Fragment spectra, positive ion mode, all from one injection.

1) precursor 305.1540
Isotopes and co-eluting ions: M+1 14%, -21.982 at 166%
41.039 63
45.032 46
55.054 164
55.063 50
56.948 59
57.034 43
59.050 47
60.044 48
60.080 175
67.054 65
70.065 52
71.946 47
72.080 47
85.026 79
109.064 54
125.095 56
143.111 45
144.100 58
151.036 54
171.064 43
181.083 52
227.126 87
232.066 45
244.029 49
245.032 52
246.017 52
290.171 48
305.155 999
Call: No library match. No confident formula. Fragments with one fitting formula: 171.064 C8H11O4+, 109.064 C7H9O+, 67.054 C5H7+, 60.080 C3H10N+, 60.044 C2H6NO+, 55.054 C4H7+. Retention time: 373 s. CE 20.

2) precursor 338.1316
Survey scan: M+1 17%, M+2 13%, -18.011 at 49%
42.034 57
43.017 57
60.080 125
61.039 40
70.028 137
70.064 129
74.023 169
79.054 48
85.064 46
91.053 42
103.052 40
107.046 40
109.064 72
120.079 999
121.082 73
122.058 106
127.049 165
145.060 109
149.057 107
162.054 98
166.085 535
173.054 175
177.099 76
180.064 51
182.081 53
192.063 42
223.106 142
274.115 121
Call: Ion formula probably C15H20N3O6+. Retention time: 374 s. CE 20.
Candidates for C15H19N3O6 [M+H]+, with the chance of each: Asp-Gly-Phe, NC(CC(=O)O)C(=O)NCC(=O)NC(Cc1ccccc1)C(=O)O (0.19); Gly-Asp-Phe, NCC(=O)NC(CC(=O)O)C(=O)NC(Cc1ccccc1)C(=O)O (0.08); something else (0.73)
Annotated peaks: m/z 274.115 C11H18N2O6+•; m/z 223.106 C11H15N2O3+; m/z 182.081 C9H12NO3+; m/z 180.064 C9H10NO3+; m/z 173.054 C6H9N2O4+; m/z 166.085 C9H12NO2+; m/z 162.054 C9H8NO2+; m/z 149.057 C7H7N3O+•; m/z 145.060 C5H9N2O3+; m/z 127.049 C5H7N2O2+; m/z 120.079 C8H10N+; m/z 109.064 C7H9O+; m/z 91.053 C7H7+; m/z 85.064 C5H9O+; m/z 79.054 C6H7+; m/z 74.023 C2H4NO2+; m/z 70.064 C4H8N+; m/z 70.028 C3H4NO+; m/z 60.080 C3H10N+; m/z 43.017 C2H3O+; m/z 42.034 C2H4N+

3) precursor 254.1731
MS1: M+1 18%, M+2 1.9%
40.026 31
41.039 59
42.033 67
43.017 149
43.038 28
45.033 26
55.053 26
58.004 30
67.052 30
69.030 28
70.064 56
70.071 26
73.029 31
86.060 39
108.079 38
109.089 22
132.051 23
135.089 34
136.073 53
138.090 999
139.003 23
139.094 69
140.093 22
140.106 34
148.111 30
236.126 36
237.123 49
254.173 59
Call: Ion formula probably C14H24NO3+. This scan alone may not settle the call. Retention time: 374 s. CE 20.
Annotated peaks: m/z 254.173 C14H24NO3+ precursor; m/z 138.090 C8H12NO+; m/z 70.064 C4H8N+; m/z 43.017 C2H3O+; m/z 42.033 C2H4N+; m/z 41.039 C3H5+

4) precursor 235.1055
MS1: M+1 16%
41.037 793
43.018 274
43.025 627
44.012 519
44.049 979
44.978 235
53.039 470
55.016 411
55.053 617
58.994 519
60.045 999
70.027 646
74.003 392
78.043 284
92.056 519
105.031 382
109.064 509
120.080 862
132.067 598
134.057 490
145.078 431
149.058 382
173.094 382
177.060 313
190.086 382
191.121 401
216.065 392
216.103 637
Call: Ion formula probably C12H15N2O3+. Much of the strong signal is not assigned to this ion. Retention time: 374 s. CE 20.

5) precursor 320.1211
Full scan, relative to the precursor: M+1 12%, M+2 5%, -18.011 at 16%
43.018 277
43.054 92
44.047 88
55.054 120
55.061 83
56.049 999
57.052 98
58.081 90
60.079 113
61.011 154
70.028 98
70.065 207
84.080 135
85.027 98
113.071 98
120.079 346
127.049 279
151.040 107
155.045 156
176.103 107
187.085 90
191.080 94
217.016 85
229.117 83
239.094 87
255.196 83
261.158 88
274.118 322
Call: Ion formula probably C15H18N3O5+. Retention time: 374 s. CE 20.
Annotated peaks: m/z 191.080 C10H11N2O2+; m/z 187.085 C11H11N2O+; m/z 127.049 C5H7N2O2+; m/z 120.079 C8H10N+; m/z 113.071 C5H9N2O+; m/z 84.080 C5H10N+; m/z 70.065 C4H8N+; m/z 70.028 C3H4NO+; m/z 56.049 C3H6N+; m/z 55.054 C4H7+; m/z 43.054 C3H7+; m/z 43.018 C2H3O+

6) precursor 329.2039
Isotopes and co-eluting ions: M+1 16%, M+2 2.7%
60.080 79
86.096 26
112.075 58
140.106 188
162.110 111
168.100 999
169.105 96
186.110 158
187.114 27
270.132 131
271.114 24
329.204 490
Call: Ion C16H29N2O5+, likely [M+H]+ of C16H28N2O5; structure open. Retention time: 375 s. CE 20.
Candidates for C16H28N2O5 [M+H]+, with the chance of each: C[N+](C)(C)CC(CC(=O)[O-])OC(=O)CCC(=O)N1CCCCC1 (in silico) (0.21); something else (0.79)
Annotated peaks: m/z 329.204 C16H29N2O5+ precursor; m/z 270.132 C13H20NO5+ loss of C3H9N; m/z 168.100 C9H14NO2+; m/z 140.106 C8H14NO+; m/z 112.075 C6H10NO+; m/z 60.080 C3H10N+

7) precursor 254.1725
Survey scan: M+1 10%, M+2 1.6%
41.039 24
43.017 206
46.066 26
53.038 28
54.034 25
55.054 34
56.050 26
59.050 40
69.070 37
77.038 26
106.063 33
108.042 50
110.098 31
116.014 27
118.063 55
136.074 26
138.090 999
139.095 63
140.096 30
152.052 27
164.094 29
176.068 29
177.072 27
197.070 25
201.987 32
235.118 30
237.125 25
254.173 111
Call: Ion formula probably C14H24NO3+. Retention time: 375 s. CE 20.
Annotated peaks: m/z 254.173 C14H24NO3+ precursor; m/z 138.090 C8H12NO+; m/z 43.017 C2H3O+

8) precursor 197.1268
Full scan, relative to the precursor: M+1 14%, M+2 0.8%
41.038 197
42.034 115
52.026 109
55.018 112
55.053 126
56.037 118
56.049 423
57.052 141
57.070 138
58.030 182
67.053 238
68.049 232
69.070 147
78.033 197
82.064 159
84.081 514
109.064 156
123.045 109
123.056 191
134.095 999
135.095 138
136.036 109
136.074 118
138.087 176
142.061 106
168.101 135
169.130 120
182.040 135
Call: [M+H]+ of C10H16N2O2; best candidate, uncertain: alpha-Amino-1H-pyrrole-1-hexanoic acid, NC(CCCCn1cccc1)C(=O)O. Retention time: 375 s. CE 20.
Candidates for C10H16N2O2 [M+H]+, with the chance of each: alpha-Amino-1H-pyrrole-1-hexanoic acid, NC(CCCCn1cccc1)C(=O)O (0.69); something else (0.31)
Annotated peaks: m/z 168.101 C9H14NO2+ loss of CH3N; m/z 136.074 C8H10NO+ loss of C2H7NO; m/z 134.095 C9H12N+ loss of CH5NO2; m/z 109.064 C7H9O+ loss of C3H8N2O; m/z 84.081 C5H10N+; m/z 82.064 C5H8N+; m/z 78.033 C5H4N+; m/z 69.070 C5H9+; m/z 68.049 C4H6N+; m/z 67.053 C5H7+; m/z 57.070 C4H9+; m/z 56.049 C3H6N+; m/z 55.053 C4H7+; m/z 55.018 C3H3O+; m/z 42.034 C2H4N+; m/z 41.038 C3H5+

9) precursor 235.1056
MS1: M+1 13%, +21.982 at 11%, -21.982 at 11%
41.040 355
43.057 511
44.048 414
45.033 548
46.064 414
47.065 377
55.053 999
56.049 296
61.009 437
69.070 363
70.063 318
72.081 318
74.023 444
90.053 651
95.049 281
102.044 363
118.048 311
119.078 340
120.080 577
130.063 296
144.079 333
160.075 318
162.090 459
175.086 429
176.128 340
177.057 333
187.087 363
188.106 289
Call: Ion formula probably C12H15N2O3+. Retention time: 375 s. CE 20.
Annotated peaks: m/z 175.086 C10H11N2O+ loss of C2H4O2; m/z 162.090 C10H12NO+ loss of C2H3NO2; m/z 160.075 C10H10NO+ loss of C2H5NO2; m/z 144.079 C10H10N+ loss of C2H5NO3; m/z 120.080 C8H10N+; m/z 95.049 C6H7O+; m/z 74.023 C2H4NO2+; m/z 72.081 C4H10N+; m/z 69.070 C5H9+; m/z 56.049 C3H6N+; m/z 55.053 C4H7+; m/z 45.033 C2H5O+; m/z 44.048 C2H6N+

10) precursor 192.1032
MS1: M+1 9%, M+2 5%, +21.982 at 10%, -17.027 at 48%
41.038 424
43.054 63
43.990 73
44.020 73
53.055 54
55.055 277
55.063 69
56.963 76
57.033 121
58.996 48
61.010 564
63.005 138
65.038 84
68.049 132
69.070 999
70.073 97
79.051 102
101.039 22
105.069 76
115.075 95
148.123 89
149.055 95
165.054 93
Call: Ion C8H18NO2S+, likely [M+H]+ of C8H17NO2S; structure open. Retention time: 375 s. CE 20.
Candidates for C8H17NO2S [M+H]+, with the chance of each: 6-(2-aminoethylsulfanyl)hexanoic acid, NCCSCCCCCC(=O)O (0.23); O=C(O)CCCCCNCCS (in silico) (0.13); something else (0.64)
Annotated peaks: m/z 115.075 C6H11O2+ loss of C2H7NS; m/z 105.069 C8H9+ loss of H9NO2S; m/z 69.070 C5H9+; m/z 68.049 C4H6N+; m/z 65.038 C5H5+; m/z 61.010 C2H5S+; m/z 57.033 C3H5O+; m/z 55.055 C4H7+; m/z 43.054 C3H7+; m/z 41.038 C3H5+

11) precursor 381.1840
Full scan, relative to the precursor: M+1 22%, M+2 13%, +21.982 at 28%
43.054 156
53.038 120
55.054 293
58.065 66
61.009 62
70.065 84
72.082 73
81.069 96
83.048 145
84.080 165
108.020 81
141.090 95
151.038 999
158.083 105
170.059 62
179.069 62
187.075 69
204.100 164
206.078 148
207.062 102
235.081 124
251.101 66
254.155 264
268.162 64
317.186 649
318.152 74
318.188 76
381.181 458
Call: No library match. Formula candidates: C16H33N2O4S2+, score 0.66. Top candidate: [M+H]+ of C16H32N2O4S2. Under C16H33N2O4S2+: fragment formulas: 318.152 C15H28NO2S2+, 317.186 C15H29N2O3S+, 254.155 C14H24NOS+, 235.081 C10H19O2S2+, 204.100 C12H14NO2+, 179.069 C10H11O3+, 170.059 C11H8NO+, 151.038 C8H7O3+, 141.090 C8H13O2+, 84.080 C5H10N+, 83.048 C5H7O+, 81.069 C6H9+, 70.065 C4H8N+, 61.009 C2H5S+, 58.065 C3H8N+, 55.054 C4H7+, 53.038 C4H5+, 43.054 C3H7+. Retention time: 375 s. CE 20.

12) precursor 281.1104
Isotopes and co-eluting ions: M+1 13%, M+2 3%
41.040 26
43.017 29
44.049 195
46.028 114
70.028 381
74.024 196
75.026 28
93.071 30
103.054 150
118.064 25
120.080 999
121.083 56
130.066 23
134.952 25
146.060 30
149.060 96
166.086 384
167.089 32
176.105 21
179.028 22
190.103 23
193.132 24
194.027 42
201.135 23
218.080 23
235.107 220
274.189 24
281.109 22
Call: [M+H]+ of C13H16N2O5; best candidate, uncertain: beta-aspartyl-phenylalanine, NC(CC(=O)NC(Cc1ccccc1)C(=O)O)C(=O)O. Retention time: 375 s. CE 20.
Candidates for C13H16N2O5 [M+H]+, with the chance of each: beta-aspartyl-phenylalanine, NC(CC(=O)NC(Cc1ccccc1)C(=O)O)C(=O)O (0.59); Asp-Phe, NC(CC(=O)O)C(=O)NC(Cc1ccccc1)C(=O)O (0.05); something else (0.36)
Annotated peaks: m/z 281.109 C13H17N2O5+ precursor; m/z 235.107 C12H15N2O3+ loss of CH2O2; m/z 166.086 C9H12NO2+; m/z 120.080 C8H10N+; m/z 103.054 C8H7+; m/z 74.024 C2H4NO2+; m/z 70.028 C3H4NO+; m/z 46.028 CH4NO+; m/z 44.049 C2H6N+

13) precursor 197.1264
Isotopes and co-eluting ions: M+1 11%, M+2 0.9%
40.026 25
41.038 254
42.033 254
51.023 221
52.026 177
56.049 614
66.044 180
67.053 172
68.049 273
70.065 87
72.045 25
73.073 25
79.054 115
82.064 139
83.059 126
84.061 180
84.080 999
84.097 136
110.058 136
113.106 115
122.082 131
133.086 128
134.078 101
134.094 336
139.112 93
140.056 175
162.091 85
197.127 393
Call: Ion formula probably C10H17N2O2+. Retention time: 375 s. CE 20.
Annotated peaks: m/z 197.127 C10H17N2O2+ precursor; m/z 162.091 C10H12NO+ loss of H2O + NH3; m/z 140.056 C6H8N2O2+•; m/z 113.106 C6H13N2+ loss of C4H4O2; m/z 84.080 C5H10N+; m/z 83.059 C4H7N2+; m/z 82.064 C5H8N+; m/z 79.054 C6H7+; m/z 70.065 C4H8N+; m/z 68.049 C4H6N+; m/z 67.053 C5H7+; m/z 56.049 C3H6N+; m/z 51.023 C4H3+; m/z 42.033 C2H4N+; m/z 41.038 C3H5+

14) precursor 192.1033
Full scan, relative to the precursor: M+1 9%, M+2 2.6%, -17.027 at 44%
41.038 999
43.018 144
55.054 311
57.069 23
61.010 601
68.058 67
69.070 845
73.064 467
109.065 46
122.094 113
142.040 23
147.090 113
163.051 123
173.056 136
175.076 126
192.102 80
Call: Ion formula probably C8H18NO2S+. Retention time: 375 s. CE 20.
Annotated peaks: m/z 192.102 C8H18NO2S+ precursor; m/z 109.065 C7H9O+ loss of CH9NOS; m/z 73.064 C4H9O+; m/z 69.070 C5H9+; m/z 61.010 C2H5S+; m/z 55.054 C4H7+; m/z 43.018 C2H3O+; m/z 41.038 C3H5+

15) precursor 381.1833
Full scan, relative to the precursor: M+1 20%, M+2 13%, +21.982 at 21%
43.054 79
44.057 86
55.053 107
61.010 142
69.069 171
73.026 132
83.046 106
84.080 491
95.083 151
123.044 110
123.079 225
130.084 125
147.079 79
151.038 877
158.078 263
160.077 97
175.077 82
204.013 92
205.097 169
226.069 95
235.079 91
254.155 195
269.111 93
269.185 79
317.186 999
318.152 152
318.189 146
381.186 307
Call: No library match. No confident formula. Fragments with one fitting formula: 84.080 C5H10N+, 69.069 C5H9+, 43.054 C3H7+. Often a marker: 84.080 (lysine or pipecolate immonium); isomers are possible. Retention time: 375 s. CE 20.

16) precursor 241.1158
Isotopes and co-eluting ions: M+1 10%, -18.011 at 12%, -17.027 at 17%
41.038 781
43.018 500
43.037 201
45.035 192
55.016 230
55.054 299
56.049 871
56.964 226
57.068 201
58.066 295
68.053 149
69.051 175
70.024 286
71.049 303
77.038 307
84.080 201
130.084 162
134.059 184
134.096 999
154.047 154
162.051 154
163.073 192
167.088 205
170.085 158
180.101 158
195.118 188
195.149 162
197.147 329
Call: Ion formula probably C11H17N2O4+. Retention time: 376 s. CE 20.
Annotated peaks: m/z 180.101 C10H14NO2+ loss of CH3NO2; m/z 163.073 C10H11O2+ loss of CH6N2O2; m/z 134.096 C9H12N+; m/z 134.059 C8H8NO+; m/z 130.084 C6H12NO2+; m/z 84.080 C5H10N+; m/z 77.038 C6H5+; m/z 71.049 C4H7O+; m/z 58.066 C3H8N+; m/z 56.049 C3H6N+; m/z 55.054 C4H7+; m/z 43.018 C2H3O+; m/z 41.038 C3H5+

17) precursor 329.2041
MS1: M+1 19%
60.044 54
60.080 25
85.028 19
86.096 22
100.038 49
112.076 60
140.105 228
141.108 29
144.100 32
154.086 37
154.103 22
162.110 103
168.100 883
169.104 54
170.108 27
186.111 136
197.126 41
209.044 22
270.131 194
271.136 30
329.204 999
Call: Ion C16H29N2O5+, likely [M+H]+ of C16H28N2O5; structure open. Retention time: 376 s. CE 20.
Candidates for C16H28N2O5 [M+H]+, with the chance of each: C[N+](C)(C)CC(CC(=O)[O-])OC(=O)CCC(=O)N1CCCCC1 (in silico) (0.21); something else (0.79)
Annotated peaks: m/z 329.204 C16H29N2O5+ precursor; m/z 270.131 C13H20NO5+ loss of C3H9N; m/z 197.126 C10H17N2O2+; m/z 186.111 C9H16NO3+; m/z 168.100 C9H14NO2+; m/z 162.110 C7H16NO3+; m/z 154.086 C8H12NO2+; m/z 140.105 C8H14NO+; m/z 112.076 C6H10NO+; m/z 100.038 C4H6NO2+; m/z 60.044 C2H6NO+

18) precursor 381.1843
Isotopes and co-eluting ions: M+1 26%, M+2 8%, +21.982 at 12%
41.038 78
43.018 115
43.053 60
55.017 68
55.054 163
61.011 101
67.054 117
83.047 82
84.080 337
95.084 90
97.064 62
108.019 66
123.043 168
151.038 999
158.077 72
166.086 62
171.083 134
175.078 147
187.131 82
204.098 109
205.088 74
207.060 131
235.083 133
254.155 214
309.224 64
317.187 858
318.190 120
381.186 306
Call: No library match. Formula candidates: C16H33N2O4S2+, score 0.68. Top candidate: [M+H]+ of C16H32N2O4S2. Under C16H33N2O4S2+: fragments: 317.187 C15H29N2O3S+, 254.155 C14H24NOS+, 207.060 C7H15N2OS2+, 205.088 C9H17O3S+, 175.078 C8H15O2S+, 171.083 C9H15OS+, 166.086 C9H12NO2+, 151.038 C8H7O3+, 123.043 C7H7O2+, 97.064 C6H9O+, 95.084 C7H11+, 84.080 C5H10N+, 67.054 C5H7+, 61.011 C2H5S+, 55.054 C4H7+, 55.017 C3H3O+, 43.018 C2H3O+, 41.038 C3H5+. Retention time: 376 s. CE 20.

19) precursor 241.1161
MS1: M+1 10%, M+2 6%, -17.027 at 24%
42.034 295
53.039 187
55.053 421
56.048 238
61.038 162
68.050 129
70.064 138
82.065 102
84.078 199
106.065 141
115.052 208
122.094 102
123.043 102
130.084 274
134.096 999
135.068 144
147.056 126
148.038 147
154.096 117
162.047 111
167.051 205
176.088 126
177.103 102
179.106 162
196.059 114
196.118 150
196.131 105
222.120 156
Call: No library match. Formula candidates: C11H17N2O4+, score 0.16. Losses from the precursor: C2H7N to 196.059. Fragments with one fitting formula: 134.096 C9H12N+, 123.043 C7H7O2+, 106.065 C7H8N+, 55.053 C4H7+. Retention time: 376 s. CE 20.

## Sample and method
Sample origin: Homo sapiens
Acquired on: Bruker TIMS tof MS
Preparation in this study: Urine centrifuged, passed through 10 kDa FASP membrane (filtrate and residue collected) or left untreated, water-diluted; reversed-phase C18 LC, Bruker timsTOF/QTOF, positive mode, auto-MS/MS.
Material: urine
Extract: FASP residue (concentrate)
Run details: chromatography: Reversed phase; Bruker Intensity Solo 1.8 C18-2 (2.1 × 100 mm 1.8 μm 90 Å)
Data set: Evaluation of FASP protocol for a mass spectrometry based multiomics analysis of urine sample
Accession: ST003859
